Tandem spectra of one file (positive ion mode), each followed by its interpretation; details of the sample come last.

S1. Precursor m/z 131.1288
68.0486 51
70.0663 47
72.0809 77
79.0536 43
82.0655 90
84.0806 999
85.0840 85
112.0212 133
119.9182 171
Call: C5H15N4+; most likely C5H14N4 as [M+H]+. No structure assigned. Eluted at 15 s.

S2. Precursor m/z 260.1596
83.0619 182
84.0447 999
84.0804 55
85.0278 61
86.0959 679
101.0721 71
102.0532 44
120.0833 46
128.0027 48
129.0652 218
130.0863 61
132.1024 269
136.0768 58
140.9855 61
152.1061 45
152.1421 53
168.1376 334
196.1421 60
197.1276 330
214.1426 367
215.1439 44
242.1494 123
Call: Tentatively Gln-Leu, CC(C)CC(NC(=O)C(N)CCC(N)=O)C(=O)O or a related isomer (C11H21N3O4, [M+H]+). Class: Carboxylic acids and derivatives. Eluted at 35 s.
Assigned peaks: m/z 84.0447 C4H6NO+ | m/z 84.0804 C5H10N+ | m/z 85.0278 C4H5O2+ | m/z 86.0959 C5H12N+ | m/z 129.0652 C5H9N2O2+ | m/z 130.0863 C6H12NO2+ | m/z 132.1024 C6H14NO2+ | m/z 152.1061 C9H14NO+ | m/z 152.1421 C10H18N+ | m/z 168.1376 C10H18NO+ loss of CH4N2O3 | m/z 197.1276 C10H17N2O2+ loss of CH5NO2 | m/z 242.1494 C11H20N3O3+ loss of H2O
Candidates for C11H21N3O4 [M+H]+, with the chance of each: 52% Gln-Leu, CC(C)CC(NC(=O)C(N)CCC(N)=O)C(=O)O | 5% Gln-Ile, CCC(C)C(NC(=O)C(N)CCC(N)=O)C(=O)O | 43% something else

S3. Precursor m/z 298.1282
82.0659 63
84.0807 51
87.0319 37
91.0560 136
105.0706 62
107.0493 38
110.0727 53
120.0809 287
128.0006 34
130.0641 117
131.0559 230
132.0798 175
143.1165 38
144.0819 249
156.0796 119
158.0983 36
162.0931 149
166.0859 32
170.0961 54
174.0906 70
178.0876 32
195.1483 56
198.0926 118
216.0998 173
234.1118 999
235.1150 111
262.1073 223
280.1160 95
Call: C14H20NO6+; most likely C14H19NO6 as [M+H]+. No structure assigned. Class: Carboxylic acids and derivatives. Eluted at 36 s.
Assigned peaks: m/z 82.0659 C5H8N+ | m/z 84.0807 C5H10N+ | m/z 105.0706 C8H9+ | m/z 120.0809 C8H10N+ | m/z 130.0641 C9H8N+ | m/z 132.0798 C9H10N+ | m/z 156.0796 C11H10N+ | m/z 170.0961 C12H12N+ | m/z 174.0906 C11H12NO+ | m/z 234.1118 C13H16NO3+ loss of CH2O2 + H2O | m/z 262.1073 C14H16NO4+ loss of 2 H2O | m/z 280.1160 C14H18NO5+ loss of H2O
Candidates for C14H19NO6 [M+H]+, with the chance of each: 11% O=C(O)C(Cc1ccccc1)NCC(=O)C(O)C(O)CO | 9% O=C(O)C(Cc1ccccc1)NCC1(O)OCC(O)C1O | 5% O=CC(NC(Cc1ccccc1)C(=O)O)C(O)C(O)CO (in silico) | 75% something else

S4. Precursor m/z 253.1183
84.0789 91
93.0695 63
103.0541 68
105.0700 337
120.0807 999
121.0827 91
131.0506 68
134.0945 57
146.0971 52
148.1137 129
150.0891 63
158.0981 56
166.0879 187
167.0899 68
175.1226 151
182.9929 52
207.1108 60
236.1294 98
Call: Tentatively Ser-phe, NC(CO)C(=O)NC(Cc1ccccc1)C(=O)O or a related isomer (C12H16N2O4, [M+H]+). Class: Carboxylic acids and derivatives. This scan alone may not settle the call. Eluted at 48 s.
Assigned peaks: m/z 93.0695 C7H9+ | m/z 103.0541 C8H7+ | m/z 105.0700 C8H9+ | m/z 120.0807 C8H10N+ | m/z 146.0971 C10H12N+ | m/z 175.1226 C11H15N2+ loss of CH2O4
Candidates for C12H16N2O4 [M+H]+, with the chance of each: 63% Ser-phe, NC(CO)C(=O)NC(Cc1ccccc1)C(=O)O | 37% something else

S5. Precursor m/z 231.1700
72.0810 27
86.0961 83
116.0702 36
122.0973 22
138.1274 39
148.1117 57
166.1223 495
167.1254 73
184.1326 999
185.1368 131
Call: C11H23N2O3+; most likely C11H22N2O3 as [M+H]+. No structure assigned. Class: Carboxylic acids and derivatives. This scan alone may not settle the call. Eluted at 54 s.
Assigned peaks: m/z 86.0961 C5H12N+ | m/z 148.1117 C10H14N+ loss of CH9NO3 | m/z 166.1223 C10H16NO+ loss of CH7NO2 | m/z 184.1326 C10H18NO2+ loss of CH5NO

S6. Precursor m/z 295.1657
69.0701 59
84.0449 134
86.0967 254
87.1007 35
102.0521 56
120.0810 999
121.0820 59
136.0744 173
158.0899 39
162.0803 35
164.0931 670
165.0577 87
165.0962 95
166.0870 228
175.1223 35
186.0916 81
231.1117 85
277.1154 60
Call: C15H23N2O4+; most likely C15H22N2O4 as [M+H]+. No structure assigned. Class: Carboxylic acids and derivatives. This scan alone may not settle the call. Eluted at 62 s.
Assigned peaks: m/z 69.0701 C5H9+ | m/z 84.0449 C4H6NO+ | m/z 86.0967 C5H12N+ | m/z 120.0810 C8H10N+ | m/z 136.0744 C8H10NO+ | m/z 164.0931 C9H12N2O+• | m/z 186.0916 C12H12NO+ | m/z 231.1117 C13H15N2O2+ loss of C2H8O2
Candidates for C15H22N2O4 [M+H]+, with the chance of each: 10% 2-(6-aminohexanoylamino)-3-(4-hydroxyphenyl)propanoic acid, NCCCCCC(=O)NC(Cc1ccc(O)cc1)C(=O)O | 9% H-Leu-Tyr-OH, CC(C)CC(N)C(=O)NC(Cc1ccc(O)cc1)C(=O)O | 3% Ile-Tyr, CCC(C)C(N)C(=O)NC(Cc1ccc(O)cc1)C(=O)O | 78% something else

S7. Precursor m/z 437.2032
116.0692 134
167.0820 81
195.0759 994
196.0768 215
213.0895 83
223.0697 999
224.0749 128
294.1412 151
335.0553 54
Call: Best ion formula, uncertain: C20H29N4O7+. Eluted at 115 s.

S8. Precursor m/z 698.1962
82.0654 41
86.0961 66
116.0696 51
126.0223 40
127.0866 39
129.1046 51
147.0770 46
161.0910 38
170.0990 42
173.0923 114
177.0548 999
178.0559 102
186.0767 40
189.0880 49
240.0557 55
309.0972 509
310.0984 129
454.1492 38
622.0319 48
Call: Tentative formulas, best first: C35H37N3NaO7S2+ (score 0.12, explains 92%). Low-mass fragments fit 116.0696 C5H10NO2+, 86.0961 C5H12N+. Eluted at 161 s.

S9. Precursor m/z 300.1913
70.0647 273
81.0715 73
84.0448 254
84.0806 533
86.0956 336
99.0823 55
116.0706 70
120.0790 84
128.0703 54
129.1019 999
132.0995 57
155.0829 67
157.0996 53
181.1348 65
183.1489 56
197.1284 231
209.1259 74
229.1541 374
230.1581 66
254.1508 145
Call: Best ion formula, uncertain: C14H26N3O4+. Another ion of the same compound would help confirm this. Eluted at 162 s.
Assigned peaks: m/z 70.0647 C4H8N+ | m/z 84.0448 C4H6NO+ | m/z 84.0806 C5H10N+ | m/z 86.0956 C5H12N+ | m/z 116.0706 C5H10NO2+ | m/z 128.0703 C6H10NO2+ | m/z 129.1019 C6H13N2O+ | m/z 183.1489 C10H19N2O+ | m/z 197.1284 C10H17N2O2+ | m/z 229.1541 C11H21N2O3+ loss of C3H5NO

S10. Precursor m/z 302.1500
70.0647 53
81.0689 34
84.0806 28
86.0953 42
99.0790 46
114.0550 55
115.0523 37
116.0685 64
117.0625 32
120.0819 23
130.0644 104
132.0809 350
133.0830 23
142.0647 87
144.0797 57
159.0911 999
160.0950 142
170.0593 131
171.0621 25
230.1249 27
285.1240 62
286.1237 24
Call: [M+H]+ of C16H19N3O3; probably trp-pro, NC(Cc1c[nH]c2ccccc12)C(=O)N1CCCC1C(=O)O or a near isomer. Class: Carboxylic acids and derivatives. Eluted at 166 s.
Assigned peaks: m/z 70.0647 C4H8N+ | m/z 86.0953 C5H12N+ | m/z 114.0550 C5H8NO2+ | m/z 130.0644 C9H8N+ | m/z 132.0809 C9H10N+ | m/z 142.0647 C10H8N+ | m/z 144.0797 C10H10N+ | m/z 159.0911 C10H11N2+ | m/z 170.0593 C11H8NO+ | m/z 285.1240 C16H17N2O3+ loss of NH3
Candidates for C16H19N3O3 [M+H]+, with the chance of each: 84% trp-pro, NC(Cc1c[nH]c2ccccc12)C(=O)N1CCCC1C(=O)O | 16% something else

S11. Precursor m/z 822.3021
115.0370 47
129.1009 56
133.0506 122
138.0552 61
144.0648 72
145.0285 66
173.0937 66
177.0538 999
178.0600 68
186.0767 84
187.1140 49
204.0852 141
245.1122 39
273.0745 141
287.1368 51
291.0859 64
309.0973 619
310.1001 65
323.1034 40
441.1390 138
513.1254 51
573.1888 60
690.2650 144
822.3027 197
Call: Low-mass fragments fit 144.0648 C6H10NO3+, 138.0552 C7H8NO2+, 133.0506 C6H5N4+. Eluted at 168 s.

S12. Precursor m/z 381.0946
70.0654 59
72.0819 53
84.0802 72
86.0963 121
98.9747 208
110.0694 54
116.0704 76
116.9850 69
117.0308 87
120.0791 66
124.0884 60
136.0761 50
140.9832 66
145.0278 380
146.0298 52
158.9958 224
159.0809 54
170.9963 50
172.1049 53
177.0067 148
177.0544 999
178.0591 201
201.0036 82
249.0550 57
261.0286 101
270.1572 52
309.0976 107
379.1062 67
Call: Low-mass fragments fit 136.0761 C8H10NO+, 116.0704 C5H10NO2+, 86.0963 C5H12N+, 84.0802 C5H10N+, 70.0654 C4H8N+. Eluted at 170 s.

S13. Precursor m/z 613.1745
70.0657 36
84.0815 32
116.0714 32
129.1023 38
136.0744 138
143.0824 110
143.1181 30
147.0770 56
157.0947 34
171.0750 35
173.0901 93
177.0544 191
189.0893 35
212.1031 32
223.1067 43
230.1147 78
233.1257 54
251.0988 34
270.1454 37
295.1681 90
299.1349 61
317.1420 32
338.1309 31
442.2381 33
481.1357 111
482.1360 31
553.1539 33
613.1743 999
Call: Neutral losses: C2H4O2 to 553.1539. Low-mass fragments fit 143.1181 C7H15N2O+, 129.1023 C6H13N2O+, 70.0657 C4H8N+. Eluted at 173 s.

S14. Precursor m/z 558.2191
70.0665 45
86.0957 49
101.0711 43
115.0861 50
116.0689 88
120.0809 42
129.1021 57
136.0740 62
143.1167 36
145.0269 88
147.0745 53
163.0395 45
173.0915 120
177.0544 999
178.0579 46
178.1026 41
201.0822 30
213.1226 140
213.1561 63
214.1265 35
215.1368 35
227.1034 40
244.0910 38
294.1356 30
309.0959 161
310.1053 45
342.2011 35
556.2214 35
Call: Low-mass fragments fit 173.0915 C7H13N2O3+, 129.1021 C6H13N2O+. Eluted at 174 s.

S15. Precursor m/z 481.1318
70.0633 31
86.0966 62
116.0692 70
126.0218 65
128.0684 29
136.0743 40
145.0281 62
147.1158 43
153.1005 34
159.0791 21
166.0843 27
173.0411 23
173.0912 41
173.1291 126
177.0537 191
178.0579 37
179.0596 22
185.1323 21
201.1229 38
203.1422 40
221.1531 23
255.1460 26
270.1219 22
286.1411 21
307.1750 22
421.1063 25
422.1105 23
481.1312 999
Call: Low-mass fragments fit 173.0912 C7H13N2O3+, 147.1158 C11H15+, 86.0966 C5H12N+. Eluted at 174 s.

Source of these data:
Source: Acinonyx jubatus
Mass spectrometer: maXis
Extract: 50% methanol
Treatment: beef-only diet
Material: feces
Method: C18 UHPLC, maXis Q-TOF, positive mode
Data set: SEED - Cheetah diet / livers necrosis study - Ion Identity Networking
Tags: cheetah, liver, diet, food, fecal
